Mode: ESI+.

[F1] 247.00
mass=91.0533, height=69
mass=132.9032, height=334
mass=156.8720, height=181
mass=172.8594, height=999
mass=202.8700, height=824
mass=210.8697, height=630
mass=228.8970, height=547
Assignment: Likely inorganic or metal-containing ion. Confidence 0.80. Eluted at 2.4 min.

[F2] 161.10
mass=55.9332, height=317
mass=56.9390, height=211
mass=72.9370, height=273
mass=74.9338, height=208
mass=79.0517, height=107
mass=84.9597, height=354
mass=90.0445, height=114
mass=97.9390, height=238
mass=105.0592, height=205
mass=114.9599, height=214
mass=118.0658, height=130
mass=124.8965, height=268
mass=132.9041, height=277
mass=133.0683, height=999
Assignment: Likely inorganic or metal-containing ion. Confidence 0.80. Eluted at 2.4 min.

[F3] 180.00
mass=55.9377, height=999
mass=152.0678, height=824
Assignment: Likely inorganic or metal-containing ion. A better scan would help confirm this. Confidence 0.78. Eluted at 2.5 min.

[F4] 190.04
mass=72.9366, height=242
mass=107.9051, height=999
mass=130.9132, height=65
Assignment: Likely inorganic or metal-containing ion. A better scan would help confirm this. Confidence 0.78. Eluted at 2.5 min.

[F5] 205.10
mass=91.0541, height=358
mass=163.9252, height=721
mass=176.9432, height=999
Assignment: Likely inorganic or metal-containing ion. A better scan would help confirm this. Confidence 0.78. Eluted at 2.4 min.

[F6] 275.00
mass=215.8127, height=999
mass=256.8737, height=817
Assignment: Likely inorganic or metal-containing ion. Confidence 0.80. Eluted at 2.6 min.

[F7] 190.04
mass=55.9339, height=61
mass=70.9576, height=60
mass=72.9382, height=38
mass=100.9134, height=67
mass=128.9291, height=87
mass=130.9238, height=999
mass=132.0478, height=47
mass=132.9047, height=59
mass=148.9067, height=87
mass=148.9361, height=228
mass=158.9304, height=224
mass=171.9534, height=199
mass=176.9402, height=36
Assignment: Likely inorganic or metal-containing ion. Confidence 0.80. Eluted at 2.7 min.

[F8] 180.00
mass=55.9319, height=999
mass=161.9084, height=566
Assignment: Likely inorganic or metal-containing ion. A better scan would help confirm this. Confidence 0.78. Eluted at 2.6 min.

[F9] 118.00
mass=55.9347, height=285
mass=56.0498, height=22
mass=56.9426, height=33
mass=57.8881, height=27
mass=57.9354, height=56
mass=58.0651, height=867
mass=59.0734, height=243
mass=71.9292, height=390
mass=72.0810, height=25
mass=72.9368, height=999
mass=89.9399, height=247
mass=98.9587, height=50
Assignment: Likely inorganic or metal-containing ion. Confidence 0.80. Eluted at 2.6 min.

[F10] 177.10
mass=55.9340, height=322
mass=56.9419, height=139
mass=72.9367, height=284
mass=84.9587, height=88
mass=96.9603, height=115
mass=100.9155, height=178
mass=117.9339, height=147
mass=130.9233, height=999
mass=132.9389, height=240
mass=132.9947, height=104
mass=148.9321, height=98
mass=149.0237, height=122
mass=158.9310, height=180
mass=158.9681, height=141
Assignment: Likely inorganic or metal-containing ion. Confidence 0.80. Eluted at 2.7 min.

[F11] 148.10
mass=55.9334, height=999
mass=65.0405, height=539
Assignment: Likely inorganic or metal-containing ion. A better scan would help confirm this. Confidence 0.72. Eluted at 2.5 min.

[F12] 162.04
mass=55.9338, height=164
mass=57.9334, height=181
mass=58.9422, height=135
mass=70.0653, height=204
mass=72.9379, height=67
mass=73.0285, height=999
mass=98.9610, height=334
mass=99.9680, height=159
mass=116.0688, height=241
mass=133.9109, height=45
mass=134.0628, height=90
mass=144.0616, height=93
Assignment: No confident formula. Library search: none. Eluted at 2.7 min.

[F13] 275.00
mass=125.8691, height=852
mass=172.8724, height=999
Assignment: Likely inorganic or metal-containing ion. A better scan would help confirm this. Confidence 0.78. Eluted at 2.3 min.

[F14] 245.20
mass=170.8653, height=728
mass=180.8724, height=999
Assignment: Likely inorganic or metal-containing ion. A better scan would help confirm this. Confidence 0.78. Eluted at 2.6 min.

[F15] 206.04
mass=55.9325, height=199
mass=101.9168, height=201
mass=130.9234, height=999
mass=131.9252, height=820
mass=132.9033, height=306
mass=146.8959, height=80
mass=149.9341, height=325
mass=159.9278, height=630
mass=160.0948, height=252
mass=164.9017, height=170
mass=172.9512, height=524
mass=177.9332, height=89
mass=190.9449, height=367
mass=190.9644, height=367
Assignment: Likely inorganic or metal-containing ion. A better scan would help confirm this. Confidence 0.78. Eluted at 2.7 min.

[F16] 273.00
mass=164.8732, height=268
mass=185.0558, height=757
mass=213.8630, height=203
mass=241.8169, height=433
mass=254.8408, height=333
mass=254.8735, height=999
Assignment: Likely inorganic or metal-containing ion. A better scan would help confirm this. Confidence 0.78. Eluted at 2.4 min.

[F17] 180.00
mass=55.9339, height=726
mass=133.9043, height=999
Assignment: Likely inorganic or metal-containing ion. A better scan would help confirm this. Confidence 0.78. Eluted at 2.4 min.

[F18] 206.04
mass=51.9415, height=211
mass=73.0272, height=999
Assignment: Likely inorganic or metal-containing ion. A better scan would help confirm this. Confidence 0.78. Eluted at 2.6 min.

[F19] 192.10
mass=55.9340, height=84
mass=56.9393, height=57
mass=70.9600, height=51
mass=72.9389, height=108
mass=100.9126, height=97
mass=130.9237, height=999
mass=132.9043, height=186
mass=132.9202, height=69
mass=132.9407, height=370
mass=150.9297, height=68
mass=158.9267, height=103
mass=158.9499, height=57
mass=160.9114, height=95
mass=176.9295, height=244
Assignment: Likely inorganic or metal-containing ion. Confidence 0.80. Eluted at 2.7 min.

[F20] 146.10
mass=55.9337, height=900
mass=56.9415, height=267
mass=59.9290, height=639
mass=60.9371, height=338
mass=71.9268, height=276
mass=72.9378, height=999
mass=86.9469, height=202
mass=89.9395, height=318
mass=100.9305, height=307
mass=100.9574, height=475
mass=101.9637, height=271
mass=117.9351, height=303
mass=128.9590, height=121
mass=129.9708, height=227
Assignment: Likely inorganic or metal-containing ion. Confidence 0.80. Eluted at 2.4 min.

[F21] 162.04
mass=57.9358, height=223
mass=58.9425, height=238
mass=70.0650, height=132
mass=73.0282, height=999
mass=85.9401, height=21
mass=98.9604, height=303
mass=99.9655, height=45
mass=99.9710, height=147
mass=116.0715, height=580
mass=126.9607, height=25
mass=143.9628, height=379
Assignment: No confident formula. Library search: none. Eluted at 2.3 min.

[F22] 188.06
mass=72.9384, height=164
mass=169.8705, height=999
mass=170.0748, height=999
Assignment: Likely inorganic or metal-containing ion. A better scan would help confirm this. Confidence 0.78. The spectrum may be mixed. Eluted at 2.5 min.

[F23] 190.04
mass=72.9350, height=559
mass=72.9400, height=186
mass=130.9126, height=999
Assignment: Likely inorganic or metal-containing ion. A better scan would help confirm this. Confidence 0.78. Eluted at 2.6 min.

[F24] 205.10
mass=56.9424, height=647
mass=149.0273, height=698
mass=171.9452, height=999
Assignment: Likely inorganic or metal-containing ion. A better scan would help confirm this. Confidence 0.78. Eluted at 2.6 min.

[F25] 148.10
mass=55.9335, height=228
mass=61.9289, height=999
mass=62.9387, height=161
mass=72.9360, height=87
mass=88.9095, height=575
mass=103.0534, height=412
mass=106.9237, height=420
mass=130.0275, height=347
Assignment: Likely inorganic or metal-containing ion. A better scan would help confirm this. Confidence 0.78. Eluted at 2.3 min.

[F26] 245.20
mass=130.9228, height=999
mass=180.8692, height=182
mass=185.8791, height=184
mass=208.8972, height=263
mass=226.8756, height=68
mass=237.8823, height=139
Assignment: Likely inorganic or metal-containing ion. A better scan would help confirm this. Confidence 0.78. Eluted at 2.7 min.

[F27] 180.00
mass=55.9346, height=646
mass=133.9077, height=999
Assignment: Likely inorganic or metal-containing ion. A better scan would help confirm this. Confidence 0.78. Eluted at 2.6 min.

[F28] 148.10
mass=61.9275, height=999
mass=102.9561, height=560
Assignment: Likely inorganic or metal-containing ion. A better scan would help confirm this. Confidence 0.78. Eluted at 2.4 min.

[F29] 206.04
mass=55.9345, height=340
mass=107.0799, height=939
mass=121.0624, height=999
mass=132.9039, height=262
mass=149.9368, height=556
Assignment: Likely inorganic or metal-containing ion. A better scan would help confirm this. Confidence 0.78. Eluted at 2.3 min.

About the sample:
Mass spectrometer: ABI Sciex 5600 TripleTOF
Study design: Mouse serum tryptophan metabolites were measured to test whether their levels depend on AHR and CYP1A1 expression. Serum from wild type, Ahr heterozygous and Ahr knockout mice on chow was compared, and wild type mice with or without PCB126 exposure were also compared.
Run type: standard
Run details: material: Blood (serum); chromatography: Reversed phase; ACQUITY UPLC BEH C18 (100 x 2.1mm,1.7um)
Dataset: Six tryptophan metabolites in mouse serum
